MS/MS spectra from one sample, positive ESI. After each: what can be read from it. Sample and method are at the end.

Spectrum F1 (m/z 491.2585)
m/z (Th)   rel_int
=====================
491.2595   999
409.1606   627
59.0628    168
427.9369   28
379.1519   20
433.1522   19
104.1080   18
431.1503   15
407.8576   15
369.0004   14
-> The ion is C22H39N2O10+. Another ion of the same compound would help confirm this. Retention 0.5 min.

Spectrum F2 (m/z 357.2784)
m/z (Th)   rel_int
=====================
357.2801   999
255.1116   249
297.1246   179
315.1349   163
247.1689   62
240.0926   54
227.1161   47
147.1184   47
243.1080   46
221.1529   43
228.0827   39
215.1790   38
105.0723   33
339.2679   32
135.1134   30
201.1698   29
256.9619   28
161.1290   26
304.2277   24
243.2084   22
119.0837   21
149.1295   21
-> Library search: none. Formula: undetermined. Retention 0.7 min.

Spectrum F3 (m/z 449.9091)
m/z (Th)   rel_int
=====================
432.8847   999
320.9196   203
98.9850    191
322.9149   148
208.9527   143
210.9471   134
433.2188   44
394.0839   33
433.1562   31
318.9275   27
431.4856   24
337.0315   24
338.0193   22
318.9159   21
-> Reads as inorganic or metal-containing ion. Estimated probability 0.80. Retention 0.9 min.

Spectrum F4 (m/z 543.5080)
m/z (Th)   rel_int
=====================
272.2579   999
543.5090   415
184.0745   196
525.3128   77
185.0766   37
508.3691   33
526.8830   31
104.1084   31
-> The ion at 272.2579 would be the monomer if this is a proton-bound dimer. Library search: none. Tentative formulas, best first: C32H67N2O4+ 0.43. Retention 1.1 min.

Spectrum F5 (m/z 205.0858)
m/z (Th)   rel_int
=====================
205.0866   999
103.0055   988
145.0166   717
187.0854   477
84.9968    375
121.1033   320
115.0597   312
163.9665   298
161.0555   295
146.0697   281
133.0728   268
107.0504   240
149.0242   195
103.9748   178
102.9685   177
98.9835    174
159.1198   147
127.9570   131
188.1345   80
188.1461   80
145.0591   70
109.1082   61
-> Ion formula probably C12H13O3+. The call may need more than this one scan. Retention 1.1 min.

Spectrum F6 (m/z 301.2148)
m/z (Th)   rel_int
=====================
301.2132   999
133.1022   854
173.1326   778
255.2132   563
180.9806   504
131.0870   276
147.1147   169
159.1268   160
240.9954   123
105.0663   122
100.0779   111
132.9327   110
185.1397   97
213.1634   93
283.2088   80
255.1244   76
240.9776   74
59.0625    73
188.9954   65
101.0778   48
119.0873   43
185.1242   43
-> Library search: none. Formula: undetermined. Fragments with one fitting formula: 173.1326 C13H17+, 133.1022 C10H13+. Retention 1.5 min.

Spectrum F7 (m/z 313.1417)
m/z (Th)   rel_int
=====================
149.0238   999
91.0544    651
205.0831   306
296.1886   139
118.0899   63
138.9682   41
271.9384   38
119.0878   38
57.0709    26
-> Ion formula probably C19H21O4+. The call may need more than this one scan. Estimated probability 0.57. Retention 2.1 min.
Peak formulas, by exact mass: m/z 149.0238 C8H5O3+ (C11H16O lost); m/z 91.0544 C7H7+
Chance of each structure for C19H20O4 [M+H]+: 48% Benzyl butyl phthalate, CCCCOC(=O)c1ccccc1C(=O)OCc1ccccc1; 52% other

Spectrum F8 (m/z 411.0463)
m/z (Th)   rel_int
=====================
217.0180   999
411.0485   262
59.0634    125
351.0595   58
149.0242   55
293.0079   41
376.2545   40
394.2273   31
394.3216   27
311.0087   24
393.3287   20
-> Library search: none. Tentative formulas, best first: C16H15N2O9S+ 0.11. Retention 2.1 min.

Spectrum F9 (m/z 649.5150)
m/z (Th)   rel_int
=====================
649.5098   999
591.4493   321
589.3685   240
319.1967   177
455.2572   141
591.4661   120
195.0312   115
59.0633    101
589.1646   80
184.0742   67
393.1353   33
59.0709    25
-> Ion formula probably C38H69N2O6+. Another ion of the same compound would help confirm this. Retention 2.4 min.

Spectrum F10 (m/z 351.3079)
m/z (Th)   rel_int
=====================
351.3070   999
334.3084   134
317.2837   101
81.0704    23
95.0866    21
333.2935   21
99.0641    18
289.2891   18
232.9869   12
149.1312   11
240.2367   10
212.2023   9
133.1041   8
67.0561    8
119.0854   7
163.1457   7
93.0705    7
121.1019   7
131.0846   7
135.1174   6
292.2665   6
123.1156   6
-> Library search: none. Formula: undetermined. Fragments with one fitting formula: 121.1019 C9H13+, 119.0854 C9H11+, 95.0866 C7H11+, 93.0705 C7H9+, 81.0704 C6H9+. Retention 3.3 min.

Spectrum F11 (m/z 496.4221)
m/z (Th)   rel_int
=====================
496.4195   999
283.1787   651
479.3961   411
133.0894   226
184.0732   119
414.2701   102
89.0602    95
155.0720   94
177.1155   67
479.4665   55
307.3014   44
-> The ion is C26H58NO7+. Retention 5.4 min.

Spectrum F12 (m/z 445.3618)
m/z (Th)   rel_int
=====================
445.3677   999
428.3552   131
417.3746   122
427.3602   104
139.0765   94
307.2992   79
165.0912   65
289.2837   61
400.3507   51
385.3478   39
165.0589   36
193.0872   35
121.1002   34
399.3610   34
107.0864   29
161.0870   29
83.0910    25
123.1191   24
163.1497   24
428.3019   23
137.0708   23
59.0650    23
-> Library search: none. Formula: undetermined. Fragments with one fitting formula: 139.0765 C8H11O2+, 107.0864 C8H11+. Retention 5.6 min.

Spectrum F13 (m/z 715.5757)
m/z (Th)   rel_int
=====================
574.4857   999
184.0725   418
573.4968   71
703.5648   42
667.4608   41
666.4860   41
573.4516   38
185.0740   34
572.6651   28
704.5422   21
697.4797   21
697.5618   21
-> A weak lead: SM 35:2;O2, C40H79N2O6P, [M+H]+. Estimated probability 0.60. Retention 6.1 min.

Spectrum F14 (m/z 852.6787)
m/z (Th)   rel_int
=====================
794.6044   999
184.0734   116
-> A weak lead: PC O-42:4, C50H94NO7P, [M+H]+. Estimated probability 0.68. Retention 6.8 min.
Peak formulas, by exact mass: m/z 794.6044 C46H85NO7P+ (C4H10 lost); m/z 184.0734 C5H15NO4P+

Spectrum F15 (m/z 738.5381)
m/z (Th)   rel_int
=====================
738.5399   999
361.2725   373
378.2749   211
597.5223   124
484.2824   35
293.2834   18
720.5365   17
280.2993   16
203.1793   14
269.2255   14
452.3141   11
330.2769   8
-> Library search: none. Tentative formulas, best first: C40H78NNaO7P+ 0.11. Mass differences fit C2H8NO4P to 597.5223. Retention 7.1 min.

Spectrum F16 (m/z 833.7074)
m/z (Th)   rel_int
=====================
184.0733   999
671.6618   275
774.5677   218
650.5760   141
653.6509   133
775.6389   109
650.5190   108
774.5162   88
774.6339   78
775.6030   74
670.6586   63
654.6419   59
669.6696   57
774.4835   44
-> Likely formula C47H97N2O7P ([M+H]+, ion C47H98N2O7P+). Estimated probability 0.87. Retention 8.2 min.
Peak formulas, by exact mass: m/z 775.6389 C43H88N2O7P+ (C4H10 lost); m/z 654.6419 C41H84NO4+ (C6H14NO3P lost); m/z 184.0733 C5H15NO4P+

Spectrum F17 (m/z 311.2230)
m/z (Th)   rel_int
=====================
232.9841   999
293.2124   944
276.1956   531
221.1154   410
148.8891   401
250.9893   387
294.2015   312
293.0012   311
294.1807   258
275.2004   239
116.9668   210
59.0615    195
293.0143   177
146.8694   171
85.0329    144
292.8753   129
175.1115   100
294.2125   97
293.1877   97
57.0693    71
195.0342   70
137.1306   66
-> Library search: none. Formula: undetermined. Fragments with one fitting formula: 59.0615 C2H7N2+, 57.0693 C4H9+. Retention 8.8 min.

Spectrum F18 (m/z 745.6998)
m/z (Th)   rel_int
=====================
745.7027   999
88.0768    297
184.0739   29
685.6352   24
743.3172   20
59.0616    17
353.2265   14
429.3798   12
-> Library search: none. Tentative formulas, best first: C44H93N2O6+ 0.52. Under C44H93N2O6+: peaks explained: 685.6352 C42H85O6+, 88.0768 C4H10NO+. Retention 9.3 min.

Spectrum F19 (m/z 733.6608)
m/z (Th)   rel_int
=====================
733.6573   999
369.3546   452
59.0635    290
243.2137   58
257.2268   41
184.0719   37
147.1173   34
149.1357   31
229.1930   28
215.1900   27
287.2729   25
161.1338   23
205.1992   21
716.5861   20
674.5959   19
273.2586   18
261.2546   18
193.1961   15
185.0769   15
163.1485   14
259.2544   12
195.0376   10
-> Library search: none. Formula: undetermined. Fragments with one fitting formula: 161.1338 C12H17+, 147.1173 C11H15+. Retention 10.9 min.

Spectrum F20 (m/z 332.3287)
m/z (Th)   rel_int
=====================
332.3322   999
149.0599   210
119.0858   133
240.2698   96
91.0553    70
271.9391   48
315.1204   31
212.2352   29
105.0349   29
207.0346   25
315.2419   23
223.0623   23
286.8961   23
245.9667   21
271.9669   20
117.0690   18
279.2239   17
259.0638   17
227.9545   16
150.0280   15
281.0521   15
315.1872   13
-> Ion formula probably C23H42N+. Retention 16.0 min.

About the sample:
Species: Homo sapiens
Study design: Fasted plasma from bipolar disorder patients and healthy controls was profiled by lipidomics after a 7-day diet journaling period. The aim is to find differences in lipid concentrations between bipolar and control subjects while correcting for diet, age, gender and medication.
This injection: method: positive mode QTOF; clinical group: healthy control; material: fasted plasma
Data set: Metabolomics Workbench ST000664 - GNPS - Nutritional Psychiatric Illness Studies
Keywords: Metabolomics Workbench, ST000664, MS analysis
